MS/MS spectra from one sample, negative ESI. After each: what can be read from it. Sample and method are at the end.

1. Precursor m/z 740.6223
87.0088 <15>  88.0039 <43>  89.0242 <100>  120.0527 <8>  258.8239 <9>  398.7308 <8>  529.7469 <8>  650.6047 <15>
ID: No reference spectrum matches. Candidate ion formulas, none certain: C44H86NO5S- (score 0.65, explains 68%). Assuming C44H86NO5S-: peaks explained: 89.0242 C3H5O3-, 88.0039 C2H2NO3-, 87.0088 C3H3O3-. The spectrum may be mixed. RT = 1100 s Collision energy 30.

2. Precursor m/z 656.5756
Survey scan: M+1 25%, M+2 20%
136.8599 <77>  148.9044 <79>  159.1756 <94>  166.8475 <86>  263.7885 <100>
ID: Likely inorganic or metal-containing ion. RT = 1100 s Collision energy 30.

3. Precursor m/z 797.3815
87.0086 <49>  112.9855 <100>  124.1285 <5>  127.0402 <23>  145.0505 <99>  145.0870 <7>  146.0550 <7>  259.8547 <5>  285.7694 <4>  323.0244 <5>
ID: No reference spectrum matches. No formula scored well. The spectrum may be mixed. RT = 1101 s Collision energy 30.

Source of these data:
Source: Caenorhabditis elegans
Mass spectrometer: Thermo Orbitrap ID-X Tribrid
Genotype: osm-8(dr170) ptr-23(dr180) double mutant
Method: negative mode lipidomics, C18
Medium: NGM plates with OP50, 51 mM NaCl
Time: day 1 adult
Material: whole worms (day 1 adults)
Sample: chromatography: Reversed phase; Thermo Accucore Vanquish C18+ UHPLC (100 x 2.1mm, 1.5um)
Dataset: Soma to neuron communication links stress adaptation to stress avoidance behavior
